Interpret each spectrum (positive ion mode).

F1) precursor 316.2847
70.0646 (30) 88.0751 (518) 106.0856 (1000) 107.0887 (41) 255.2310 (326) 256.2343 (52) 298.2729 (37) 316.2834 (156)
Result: [M+H]+ of C18H37NO3; probably N,N-bis(2-hydroxyethyl)tetradecanamide, CCCCCCCCCCCCCC(=O)N(CCO)CCO or a near isomer. Likely class: Fatty Acyls. Confidence 0.73. RT 9.4 min.
Possible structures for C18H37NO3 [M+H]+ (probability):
73% N,N-bis(2-hydroxyethyl)tetradecanamide, CCCCCCCCCCCCCC(=O)N(CCO)CCO
27% none of these
Peak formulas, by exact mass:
88.0751 = C4H10NO+
106.0856 = C4H12NO2+
255.2310 = C16H31O2+ (C2H7NO lost)
316.2834 = C18H38NO3+ precursor

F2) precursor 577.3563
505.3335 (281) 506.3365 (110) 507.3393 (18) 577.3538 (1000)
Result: C27H54NaO11+; most likely C27H54O11 as [M+Na]+. No structure assigned. A better scan would help confirm this. Confidence 0.81. RT 7.7 min.
Possible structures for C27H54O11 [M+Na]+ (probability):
23% CC(O)COC(C)COC(C)COC(C)COC(C)COC(C)COC(C)COC(C)COCCC(=O)O
22% CCCCCCCCOCCOCCOCCOCCOCCOCCOCCOCCOCCC(=O)O
55% none of these

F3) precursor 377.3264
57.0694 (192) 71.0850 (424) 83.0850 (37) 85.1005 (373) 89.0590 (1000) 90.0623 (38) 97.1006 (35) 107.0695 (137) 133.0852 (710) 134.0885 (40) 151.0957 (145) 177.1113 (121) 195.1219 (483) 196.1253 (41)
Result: Tentatively 2-[2-[2-(2-tridecoxyethoxy)ethoxy]ethoxy]ethanol, CCCCCCCCCCCCCOCCOCCOCCOCCO or a related isomer (C21H44O5, [M+H]+). Likely class: Organooxygen compounds. Confidence 0.58. RT 10.2 min.
Possible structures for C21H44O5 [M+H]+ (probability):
58% 2-[2-[2-(2-tridecoxyethoxy)ethoxy]ethoxy]ethanol, CCCCCCCCCCCCCOCCOCCOCCOCCO
42% none of these
Peak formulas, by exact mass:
57.0694 = C4H9+
71.0850 = C5H11+
85.1005 = C6H13+
107.0695 = C4H11O3+
151.0957 = C6H15O4+
195.1219 = C8H19O5+

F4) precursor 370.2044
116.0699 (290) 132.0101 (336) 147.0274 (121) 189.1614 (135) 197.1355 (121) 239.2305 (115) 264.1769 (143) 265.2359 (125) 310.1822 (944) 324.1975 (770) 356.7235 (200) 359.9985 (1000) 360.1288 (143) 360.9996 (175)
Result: C19H32NO4S+; most likely C19H31NO4S as [M+H]+. No structure assigned. A better scan would help confirm this. Confidence 0.82. RT 7.9 min.
Peak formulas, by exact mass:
116.0699 = C5H10NO2+
132.0101 = C4H6NO2S+
197.1355 = C12H21S+
264.1769 = C16H26NS+
310.1822 = C17H28NO2S+ (C2H4O2 lost)
324.1975 = C18H30NO2S+ (CH2O2 lost)

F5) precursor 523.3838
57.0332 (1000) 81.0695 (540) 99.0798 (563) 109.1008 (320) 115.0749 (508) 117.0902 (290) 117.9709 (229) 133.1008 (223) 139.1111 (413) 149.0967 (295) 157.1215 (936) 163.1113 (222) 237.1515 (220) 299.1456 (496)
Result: C27H55O9+; most likely C27H54O9 as [M+H]+. No structure assigned. Likely class: Organooxygen compounds. A better scan would help confirm this. Confidence 0.86. RT 9.2 min.
Possible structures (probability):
13% PPG (9), CC(O)COC(C)COC(C)COC(C)COC(C)COC(C)COC(C)COC(C)COC(C)CO as [M+H-H2O]+
11% C=CCOCC(C)OCC(C)OCC(C)OCC(C)OCC(C)OCC(C)OCC(C)OCC(C)O as [M+H]+ (in silico)
3% C=CCOC(C)COC(C)COC(C)COC(C)COC(C)COC(C)COC(C)COC(C)CO as [M+H]+ (in silico)
73% none of these
Peak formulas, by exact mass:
57.0332 = C3H5O+
81.0695 = C6H9+
99.0798 = C6H11O+
109.1008 = C8H13+
115.0749 = C6H11O2+
117.0902 = C6H13O2+
133.1008 = C10H13+
139.1111 = C9H15O+
157.1215 = C9H17O2+
163.1113 = C11H15O+

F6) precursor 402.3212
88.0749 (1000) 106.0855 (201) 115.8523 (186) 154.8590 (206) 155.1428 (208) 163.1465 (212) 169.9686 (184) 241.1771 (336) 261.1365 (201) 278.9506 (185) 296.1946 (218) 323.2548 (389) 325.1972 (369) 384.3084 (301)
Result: Mass differences fit H2O to 384.3084. By mass alone: 155.1428 C10H19O+, 106.0855 C4H12NO2+, 88.0749 C4H10NO+. RT 7.5 min.

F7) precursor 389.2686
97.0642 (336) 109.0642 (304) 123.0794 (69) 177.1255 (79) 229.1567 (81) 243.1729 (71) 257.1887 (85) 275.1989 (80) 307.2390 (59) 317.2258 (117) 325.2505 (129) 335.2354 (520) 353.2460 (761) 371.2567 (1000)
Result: Tentatively 12beta-Hydroxy-3-oxochol-4-en-24-oic Acid, CC(CCC(=O)O)C1CCC2C3CCC4=CC(=O)CCC4(C)C3CC(O)C12C or a related isomer (C24H36O4, [M+H]+). Likely class: Steroids and steroid derivatives. Confidence 0.51. RT 8.1 min.
Possible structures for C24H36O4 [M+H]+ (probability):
34% 12beta-Hydroxy-3-oxochol-4-en-24-oic Acid, CC(CCC(=O)O)C1CCC2C3CCC4=CC(=O)CCC4(C)C3CC(O)C12C
5% 6beta-Hydroxy-3-oxochol-4-en-24-oic Acid, CC(CCC(=O)O)C1CCC2C3CC(O)C4=CC(=O)CCC4(C)C3CCC12C
61% none of these
Peak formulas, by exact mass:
97.0642 = C6H9O+
109.0642 = C7H9O+
123.0794 = C8H11O+
243.1729 = C17H23O+
257.1887 = C18H25O+
275.1989 = C18H27O2+
317.2258 = C24H29+ (H8O4 lost)
325.2505 = C23H33O+ (CH2O2 + H2O lost)
335.2354 = C24H31O+ (3 H2O lost)
353.2460 = C24H33O2+ (2 H2O lost)
371.2567 = C24H35O3+ (H2O lost)

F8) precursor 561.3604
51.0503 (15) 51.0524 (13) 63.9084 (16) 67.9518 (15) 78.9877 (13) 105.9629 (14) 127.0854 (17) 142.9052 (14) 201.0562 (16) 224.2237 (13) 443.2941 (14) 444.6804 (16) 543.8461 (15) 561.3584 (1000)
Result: Ion formula probably C27H54NaO10+. Another ion of the same compound would help confirm this. RT 8.0 min.

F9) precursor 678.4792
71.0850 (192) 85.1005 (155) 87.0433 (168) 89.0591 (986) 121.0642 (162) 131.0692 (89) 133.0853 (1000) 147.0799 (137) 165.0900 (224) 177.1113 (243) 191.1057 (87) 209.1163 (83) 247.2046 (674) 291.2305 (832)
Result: Tentatively CCCCCCCCCc1ccc(OCCOCCOCCOCCOCCOCCOCCOCCOCCOCCO)cc1 or a related isomer (C35H64O11, [M+NH4]+). Confidence 0.52. RT 9.8 min.
Possible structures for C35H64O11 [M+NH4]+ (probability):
17% CCCCCCCCCc1ccc(OCCOCCOCCOCCOCCOCCOCCOCCOCCOCCO)cc1
14% CCCCCCC(C)(C)c1ccc(OCCOCCOCCOCCOCCOCCOCCOCCOCCOCCO)cc1
6% CC(C)CC(C)CC(C)c1ccc(OCCOCCOCCOCCOCCOCCOCCOCCOCCOCCO)cc1
63% none of these
Peak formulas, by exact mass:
71.0850 = C5H11+
85.1005 = C6H13+
87.0433 = C4H7O2+
89.0591 = C4H9O2+
121.0642 = C8H9O+
131.0692 = C6H11O3+
133.0853 = C6H13O3+
147.0799 = C10H11O+
165.0900 = C10H13O2+
177.1113 = C8H17O4+
191.1057 = C12H15O2+
209.1163 = C12H17O3+
247.2046 = C17H27O+
291.2305 = C19H31O2+

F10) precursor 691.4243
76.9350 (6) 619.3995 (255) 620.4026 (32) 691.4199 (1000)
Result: C33H64NaO13+; most likely C33H64O13 as [M+Na]+. No structure assigned. Another ion of the same compound would help confirm this. Confidence 0.77. RT 8.8 min.
Peak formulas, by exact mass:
619.3995 = C30H60NaO11+ (C3H4O2 lost)
691.4199 = C33H64NaO13+ precursor

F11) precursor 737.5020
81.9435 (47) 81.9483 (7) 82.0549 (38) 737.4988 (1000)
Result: Composition C36H74NaO13+; not identified further. Another ion of the same compound would help confirm this. RT 9.0 min.

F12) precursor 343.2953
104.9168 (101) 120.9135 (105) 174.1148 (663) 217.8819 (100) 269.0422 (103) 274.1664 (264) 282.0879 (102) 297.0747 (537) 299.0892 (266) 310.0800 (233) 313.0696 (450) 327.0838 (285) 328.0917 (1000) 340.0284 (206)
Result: Composition C19H39N2O3+; not identified further. A better scan would help confirm this. RT 7.9 min.

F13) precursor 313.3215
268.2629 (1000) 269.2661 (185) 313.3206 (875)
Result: [M+H]+ of C19H40N2O; probably N-[3-(dimethylamino)propyl]tetradecanamide, CCCCCCCCCCCCCC(=O)NCCCN(C)C or a near isomer. Likely class: Fatty Acyls. Confidence 0.81. RT 8.8 min.
Possible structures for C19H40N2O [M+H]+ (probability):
81% N-[3-(dimethylamino)propyl]tetradecanamide, CCCCCCCCCCCCCC(=O)NCCCN(C)C
19% none of these
Peak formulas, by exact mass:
268.2629 = C17H34NO+ (C2H7N lost)
313.3206 = C19H41N2O+ precursor

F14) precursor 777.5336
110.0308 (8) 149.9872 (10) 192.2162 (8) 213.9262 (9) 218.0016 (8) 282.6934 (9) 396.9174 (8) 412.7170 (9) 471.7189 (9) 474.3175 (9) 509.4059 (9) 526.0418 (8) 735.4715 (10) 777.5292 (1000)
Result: Ion formula probably C39H78NaO13+. Another ion of the same compound would help confirm this. RT 10.2 min.

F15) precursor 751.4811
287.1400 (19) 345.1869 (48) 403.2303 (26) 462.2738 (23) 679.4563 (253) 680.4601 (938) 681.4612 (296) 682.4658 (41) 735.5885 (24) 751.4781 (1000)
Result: Ion formula probably C44H68N2O6P+. A better scan would help confirm this. RT 8.9 min.

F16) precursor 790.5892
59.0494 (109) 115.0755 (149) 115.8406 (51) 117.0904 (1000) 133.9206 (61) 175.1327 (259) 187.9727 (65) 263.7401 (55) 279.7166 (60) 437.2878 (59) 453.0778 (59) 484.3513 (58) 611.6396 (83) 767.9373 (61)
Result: [M+NH4]+ of C39H80O14; best candidate, uncertain: CC(O)COC(C)COC(C)COC(C)COC(C)COC(C)COC(C)COC(C)COC(C)COC(C)COC(C)COC(C)COC(C)CO. Likely class: Organooxygen compounds. A better scan would help confirm this. Confidence 0.69. RT 9.3 min.
Possible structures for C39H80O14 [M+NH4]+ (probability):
69% CC(O)COC(C)COC(C)COC(C)COC(C)COC(C)COC(C)COC(C)COC(C)COC(C)COC(C)COC(C)COC(C)CO
31% none of these
Peak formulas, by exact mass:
59.0494 = C3H7O+
115.0755 = C6H11O2+
117.0904 = C6H13O2+
175.1327 = C9H19O3+

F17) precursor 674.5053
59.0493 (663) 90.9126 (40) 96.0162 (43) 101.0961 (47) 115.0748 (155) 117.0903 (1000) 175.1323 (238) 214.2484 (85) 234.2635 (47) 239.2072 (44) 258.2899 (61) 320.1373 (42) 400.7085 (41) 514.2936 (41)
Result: [M+NH4]+ of C33H68O12, probably PPG (11), CC(O)COC(C)COC(C)COC(C)COC(C)COC(C)COC(C)COC(C)COC(C)COC(C)COC(C)CO. Likely class: Organooxygen compounds. Confidence 0.89. RT 8.7 min.
Possible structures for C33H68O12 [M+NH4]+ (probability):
89% PPG (11), CC(O)COC(C)COC(C)COC(C)COC(C)COC(C)COC(C)COC(C)COC(C)COC(C)COC(C)CO
11% none of these
Peak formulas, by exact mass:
59.0493 = C3H7O+
101.0961 = C6H13O+
115.0748 = C6H11O2+
117.0903 = C6H13O2+
175.1323 = C9H19O3+

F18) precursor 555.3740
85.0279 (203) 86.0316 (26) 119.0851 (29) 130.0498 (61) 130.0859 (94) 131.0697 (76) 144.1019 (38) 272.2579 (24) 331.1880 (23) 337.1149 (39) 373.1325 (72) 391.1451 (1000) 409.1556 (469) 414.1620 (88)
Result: Ion formula probably C27H55O11+. A better scan would help confirm this. Some main peaks are unassigned, so the spectrum may be mixed. RT 7.8 min.

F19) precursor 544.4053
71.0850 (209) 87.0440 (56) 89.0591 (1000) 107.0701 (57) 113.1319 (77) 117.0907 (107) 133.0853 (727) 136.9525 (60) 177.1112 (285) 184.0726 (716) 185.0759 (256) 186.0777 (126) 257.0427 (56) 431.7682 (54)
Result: By mass alone: 133.0853 C6H13O3+, 117.0907 C6H13O2+, 113.1319 C8H17+, 107.0701 C4H11O3+, 89.0591 C4H9O2+, 87.0440 C4H7O2+, 71.0850 C5H11+. Possible markers: 133.0853 (polyethylene glycol unit), 89.0591 (polyethylene glycol unit). RT 8.6 min.

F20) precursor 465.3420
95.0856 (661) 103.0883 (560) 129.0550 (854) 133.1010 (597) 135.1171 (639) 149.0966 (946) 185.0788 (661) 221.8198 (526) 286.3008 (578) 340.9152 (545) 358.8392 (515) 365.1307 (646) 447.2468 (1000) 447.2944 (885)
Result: Ion formula probably C24H49O8+. A better scan would help confirm this. RT 8.8 min.

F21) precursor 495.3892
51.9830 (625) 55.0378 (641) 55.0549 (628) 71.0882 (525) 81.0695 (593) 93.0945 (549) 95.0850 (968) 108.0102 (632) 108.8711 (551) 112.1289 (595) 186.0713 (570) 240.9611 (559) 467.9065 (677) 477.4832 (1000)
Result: Composition C26H55O8+; not identified further. A better scan would help confirm this. RT 10.1 min.

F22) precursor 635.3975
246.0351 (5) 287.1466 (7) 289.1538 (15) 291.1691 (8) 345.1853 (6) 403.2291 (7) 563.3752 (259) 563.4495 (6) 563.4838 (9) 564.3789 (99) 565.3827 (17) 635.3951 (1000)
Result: C30H60NaO12+; most likely C30H60O12 as [M+Na]+. No structure assigned. Another ion of the same compound would help confirm this. Confidence 0.89. RT 8.2 min.

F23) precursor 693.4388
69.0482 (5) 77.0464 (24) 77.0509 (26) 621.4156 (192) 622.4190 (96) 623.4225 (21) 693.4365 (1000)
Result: Ion formula probably C33H66NaO13+. Confidence 0.66. RT 8.7 min.
Possible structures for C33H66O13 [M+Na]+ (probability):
10% CCCCCCCCCCOCCOCCOCCOCCOCCOCCOCCOCCOCCOCCOCCC(=O)O
6% CC(O)COC(C)COC(C)COC(C)COC(C)COC(C)COC(C)COC(C)COC(C)COC(C)COCCC(=O)O
84% none of these
Peak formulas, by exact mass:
621.4156 = C30H62NaO11+ (C3H4O2 lost)
693.4365 = C33H66NaO13+ precursor

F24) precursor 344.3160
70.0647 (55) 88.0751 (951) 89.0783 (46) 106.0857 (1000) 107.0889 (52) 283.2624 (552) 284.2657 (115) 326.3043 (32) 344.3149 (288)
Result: [M+H]+ of C20H41NO3; probably N,N-bis(2-hydroxyethyl)hexadecanamide, CCCCCCCCCCCCCCCC(=O)N(CCO)CCO or a near isomer. Likely class: Fatty Acyls. Confidence 0.78. RT 10.1 min.
Possible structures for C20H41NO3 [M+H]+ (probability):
78% N,N-bis(2-hydroxyethyl)hexadecanamide, CCCCCCCCCCCCCCCC(=O)N(CCO)CCO
22% none of these
Peak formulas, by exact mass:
70.0647 = C4H8N+
88.0751 = C4H10NO+
106.0857 = C4H12NO2+
283.2624 = C18H35O2+ (C2H7NO lost)
344.3149 = C20H42NO3+ precursor

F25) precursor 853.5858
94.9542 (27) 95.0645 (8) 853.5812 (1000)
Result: Ion formula probably C42H86NaO15+. Another ion of the same compound would help confirm this. RT 9.6 min.

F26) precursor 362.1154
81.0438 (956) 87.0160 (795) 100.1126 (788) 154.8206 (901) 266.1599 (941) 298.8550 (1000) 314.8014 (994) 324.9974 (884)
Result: Composition C19H21ClNO4+; not identified further. A better scan would help confirm this. RT 7.6 min.

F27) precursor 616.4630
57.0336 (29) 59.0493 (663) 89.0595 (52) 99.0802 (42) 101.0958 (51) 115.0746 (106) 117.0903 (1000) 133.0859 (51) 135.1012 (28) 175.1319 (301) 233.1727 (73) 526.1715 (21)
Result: [M+NH4]+ of C30H62O11, probably PPG (10), CC(O)COC(C)COC(C)COC(C)COC(C)COC(C)COC(C)COC(C)COC(C)COC(C)CO. Likely class: Organooxygen compounds. Confidence 0.80. RT 8.3 min.
Possible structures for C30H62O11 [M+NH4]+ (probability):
80% PPG (10), CC(O)COC(C)COC(C)COC(C)COC(C)COC(C)COC(C)COC(C)COC(C)COC(C)CO
6% CC(O)COC(C)COC(C)COC(C)COC(C)COCC(C)OCC(C)OCC(C)OCC(C)OCC(C)O
14% none of these
Peak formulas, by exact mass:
59.0493 = C3H7O+
89.0595 = C4H9O2+ (piece *COC(C)CO)
99.0802 = C6H11O+
101.0958 = C6H13O+
115.0746 = C6H11O2+
117.0903 = C6H13O2+
133.0859 = C6H13O3+
175.1319 = C9H19O3+

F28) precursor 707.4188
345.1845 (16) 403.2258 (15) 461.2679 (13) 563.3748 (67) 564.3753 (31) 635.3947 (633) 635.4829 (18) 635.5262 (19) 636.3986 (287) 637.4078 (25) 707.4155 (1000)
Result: C33H64NaO14+; most likely C33H64O14 as [M+Na]+. No structure assigned. Likely class: Carboxylic acids and derivatives. Another ion of the same compound would help confirm this. Confidence 0.83. RT 8.6 min.
Peak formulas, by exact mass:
563.3748 = C27H56NaO10+
635.3947 = C30H60NaO12+ (C3H4O2 lost)
707.4155 = C33H64NaO14+ precursor

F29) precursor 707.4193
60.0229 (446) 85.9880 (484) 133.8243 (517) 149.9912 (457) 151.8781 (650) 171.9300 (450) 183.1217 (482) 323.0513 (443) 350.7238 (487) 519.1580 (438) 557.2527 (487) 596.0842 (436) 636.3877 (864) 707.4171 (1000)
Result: Composition C33H64NaO14+; not identified further. Another ion of the same compound would help confirm this. Some main peaks are unassigned, so the spectrum may be mixed. RT 8.8 min.

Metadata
Source given for the study: environmental samples
MS platform: LTQ Orbitrap Elite
Material: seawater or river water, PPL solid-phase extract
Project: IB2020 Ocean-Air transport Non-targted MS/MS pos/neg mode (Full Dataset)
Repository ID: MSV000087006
